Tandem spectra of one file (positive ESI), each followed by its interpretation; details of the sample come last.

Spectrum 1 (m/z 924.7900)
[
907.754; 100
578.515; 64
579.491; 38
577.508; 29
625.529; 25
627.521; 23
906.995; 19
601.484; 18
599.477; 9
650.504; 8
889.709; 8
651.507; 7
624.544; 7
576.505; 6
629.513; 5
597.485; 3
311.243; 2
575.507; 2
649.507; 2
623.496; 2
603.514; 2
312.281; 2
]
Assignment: The ion is C59H104NO6+. Class: Glycerolipids. The selected precursor is its M+2 isotope peak. tR 27.3 min.

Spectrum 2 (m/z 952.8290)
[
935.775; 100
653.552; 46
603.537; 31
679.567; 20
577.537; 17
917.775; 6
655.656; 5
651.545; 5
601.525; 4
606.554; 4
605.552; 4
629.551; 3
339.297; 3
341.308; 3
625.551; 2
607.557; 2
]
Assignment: The ion is C61H110NO6+. tR 27.9 min.

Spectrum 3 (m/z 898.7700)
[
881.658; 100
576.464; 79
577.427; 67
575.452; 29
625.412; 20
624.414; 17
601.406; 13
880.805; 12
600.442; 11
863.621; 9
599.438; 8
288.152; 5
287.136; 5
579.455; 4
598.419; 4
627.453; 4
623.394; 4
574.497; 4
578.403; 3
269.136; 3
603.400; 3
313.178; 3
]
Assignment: Ion formula probably C57H102NO6+. The selected precursor is its M+2 isotope peak. tR 27.1 min.

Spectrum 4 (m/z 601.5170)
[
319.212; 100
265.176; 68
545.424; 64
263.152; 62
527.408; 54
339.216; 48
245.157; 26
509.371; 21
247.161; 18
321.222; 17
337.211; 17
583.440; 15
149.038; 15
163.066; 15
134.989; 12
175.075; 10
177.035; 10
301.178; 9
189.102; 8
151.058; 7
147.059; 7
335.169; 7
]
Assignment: Ion formula probably C39H69O4+. A better scan would help confirm this. Some main peaks are unassigned, so the spectrum may be mixed. tR 27.6 min.

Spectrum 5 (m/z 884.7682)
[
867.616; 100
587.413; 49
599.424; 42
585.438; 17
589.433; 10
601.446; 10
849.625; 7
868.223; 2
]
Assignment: Ion formula probably C56H102NO6+. Some main peaks are unassigned, so the spectrum may be mixed. tR 27.0 min.

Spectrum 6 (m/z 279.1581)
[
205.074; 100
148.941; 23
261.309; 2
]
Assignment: The ion is C16H23O4+. A better scan would help confirm this. Some main peaks are unassigned, so the spectrum may be mixed. tR 27.9 min.

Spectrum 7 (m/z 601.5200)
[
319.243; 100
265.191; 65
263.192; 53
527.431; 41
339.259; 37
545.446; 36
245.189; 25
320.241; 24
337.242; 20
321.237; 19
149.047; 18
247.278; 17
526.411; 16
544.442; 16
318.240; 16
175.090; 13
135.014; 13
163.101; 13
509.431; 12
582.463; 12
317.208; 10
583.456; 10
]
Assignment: Ion formula probably C39H69O4+. A better scan would help confirm this. Some main peaks are unassigned, so the spectrum may be mixed. tR 27.3 min.

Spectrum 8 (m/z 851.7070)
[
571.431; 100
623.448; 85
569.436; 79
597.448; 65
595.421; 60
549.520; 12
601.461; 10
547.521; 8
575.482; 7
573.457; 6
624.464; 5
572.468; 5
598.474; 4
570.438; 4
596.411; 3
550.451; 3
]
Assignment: The ion is C53H96NaO6+. A better scan would help confirm this. tR 27.1 min.

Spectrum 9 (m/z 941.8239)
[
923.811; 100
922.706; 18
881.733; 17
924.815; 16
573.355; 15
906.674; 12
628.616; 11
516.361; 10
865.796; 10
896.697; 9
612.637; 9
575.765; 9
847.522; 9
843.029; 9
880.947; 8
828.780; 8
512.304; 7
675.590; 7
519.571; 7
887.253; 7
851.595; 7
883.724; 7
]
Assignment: Ion formula probably C59H109N2O6+. This ion alone may not settle the call. tR 27.7 min.

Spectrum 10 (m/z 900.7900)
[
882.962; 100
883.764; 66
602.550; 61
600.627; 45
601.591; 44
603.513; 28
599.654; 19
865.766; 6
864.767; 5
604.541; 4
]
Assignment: Ion formula probably C57H104NO6+. The selected precursor is its M+2 isotope peak. tR 27.2 min.

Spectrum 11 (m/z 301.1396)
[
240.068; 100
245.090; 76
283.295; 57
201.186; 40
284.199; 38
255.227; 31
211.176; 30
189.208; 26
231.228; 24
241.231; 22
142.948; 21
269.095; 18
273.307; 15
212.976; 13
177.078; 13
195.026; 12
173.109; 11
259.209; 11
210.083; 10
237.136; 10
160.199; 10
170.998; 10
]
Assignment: Ion formula probably C16H22NaO4+. This ion alone may not settle the call. tR 27.0 min.

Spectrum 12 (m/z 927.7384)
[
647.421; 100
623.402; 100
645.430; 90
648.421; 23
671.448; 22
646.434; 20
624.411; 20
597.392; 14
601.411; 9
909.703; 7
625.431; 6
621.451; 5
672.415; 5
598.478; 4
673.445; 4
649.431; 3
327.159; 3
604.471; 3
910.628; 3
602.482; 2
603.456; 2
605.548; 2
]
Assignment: The ion is C59H100NaO6+. A better scan would help confirm this. Some main peaks are unassigned, so the spectrum may be mixed. tR 27.1 min.

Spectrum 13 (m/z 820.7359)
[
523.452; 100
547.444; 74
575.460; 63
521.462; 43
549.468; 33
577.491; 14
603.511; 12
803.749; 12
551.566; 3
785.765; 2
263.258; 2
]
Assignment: Ion formula probably C51H98NO6+. Some main peaks are unassigned, so the spectrum may be mixed. tR 27.2 min.

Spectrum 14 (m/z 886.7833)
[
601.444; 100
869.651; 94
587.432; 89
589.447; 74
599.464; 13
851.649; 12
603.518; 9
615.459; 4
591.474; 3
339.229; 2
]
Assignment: Ion formula probably C56H104NO6+. Some main peaks are unassigned, so the spectrum may be mixed. tR 27.4 min.

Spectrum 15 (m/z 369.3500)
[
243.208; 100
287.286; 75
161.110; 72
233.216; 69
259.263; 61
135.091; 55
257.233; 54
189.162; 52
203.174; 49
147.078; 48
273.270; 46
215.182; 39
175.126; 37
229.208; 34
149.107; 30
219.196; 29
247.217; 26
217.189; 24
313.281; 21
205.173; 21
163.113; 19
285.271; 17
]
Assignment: Ion formula probably C27H45+. A better scan would help confirm this. Some main peaks are unassigned, so the spectrum may be mixed. tR 27.5 min.

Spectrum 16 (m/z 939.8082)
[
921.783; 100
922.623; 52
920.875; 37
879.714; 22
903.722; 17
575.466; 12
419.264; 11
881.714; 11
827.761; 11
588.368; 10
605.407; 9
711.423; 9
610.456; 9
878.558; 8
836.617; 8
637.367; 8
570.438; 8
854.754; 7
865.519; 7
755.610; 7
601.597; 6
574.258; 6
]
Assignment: Ion formula probably C59H107N2O6+. This ion alone may not settle the call. tR 27.2 min.

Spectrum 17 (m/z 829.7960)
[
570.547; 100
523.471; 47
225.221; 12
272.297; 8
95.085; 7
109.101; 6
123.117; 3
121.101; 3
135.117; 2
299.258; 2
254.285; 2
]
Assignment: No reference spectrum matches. No formula scored well. Low-mass fragments fit 109.101 C8H13+, 95.085 C7H11+. tR 27.7 min.

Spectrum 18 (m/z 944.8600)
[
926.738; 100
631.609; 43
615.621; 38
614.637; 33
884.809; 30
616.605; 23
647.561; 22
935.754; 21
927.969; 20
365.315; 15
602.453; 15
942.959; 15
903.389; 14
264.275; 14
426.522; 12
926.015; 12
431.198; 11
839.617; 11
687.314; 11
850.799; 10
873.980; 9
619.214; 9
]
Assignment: Ion formula probably C60H114NO6+. tR 27.6 min.

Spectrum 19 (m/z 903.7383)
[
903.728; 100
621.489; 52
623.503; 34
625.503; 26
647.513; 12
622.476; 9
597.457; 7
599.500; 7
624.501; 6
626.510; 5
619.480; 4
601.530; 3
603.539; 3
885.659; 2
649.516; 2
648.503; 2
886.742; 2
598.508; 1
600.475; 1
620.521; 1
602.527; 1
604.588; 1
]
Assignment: Likely formula C57H100O6 ([M+Na]+, ion C57H100NaO6+). Class: Glycerolipids. A better scan would help confirm this. tR 27.4 min.
Assigned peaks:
  599.500 = C37H68NaO4+
  601.530 = C41H70NaO+
  621.489 = C41H65O4+
  623.503 = C41H67O4+

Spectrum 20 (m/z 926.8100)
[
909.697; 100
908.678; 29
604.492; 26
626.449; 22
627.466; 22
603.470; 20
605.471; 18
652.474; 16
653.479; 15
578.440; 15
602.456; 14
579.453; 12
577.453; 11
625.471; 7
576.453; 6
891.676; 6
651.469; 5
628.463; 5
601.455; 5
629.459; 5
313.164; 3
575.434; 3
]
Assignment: Ion formula probably C59H106NO6+. The selected precursor is its M+2 isotope peak. tR 27.4 min.

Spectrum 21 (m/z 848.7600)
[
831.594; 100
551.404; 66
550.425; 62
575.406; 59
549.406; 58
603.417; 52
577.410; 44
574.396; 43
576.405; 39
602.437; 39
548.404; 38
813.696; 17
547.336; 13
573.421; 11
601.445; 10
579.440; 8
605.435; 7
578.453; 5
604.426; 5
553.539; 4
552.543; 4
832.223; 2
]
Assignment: Ion formula probably C53H100NO6+. The selected precursor is its M+2 isotope peak. tR 27.2 min.

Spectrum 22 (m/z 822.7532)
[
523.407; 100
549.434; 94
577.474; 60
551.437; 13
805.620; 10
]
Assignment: Ion formula probably C51H100NO6+. Some main peaks are unassigned, so the spectrum may be mixed. tR 27.6 min.

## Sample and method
Species: Homo sapiens
Mass spectrometer: LTQ Velos ETD
Material: blood plasma
Clinical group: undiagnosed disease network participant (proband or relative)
Method: LC-MS/MS lipidomics, positive mode
Project: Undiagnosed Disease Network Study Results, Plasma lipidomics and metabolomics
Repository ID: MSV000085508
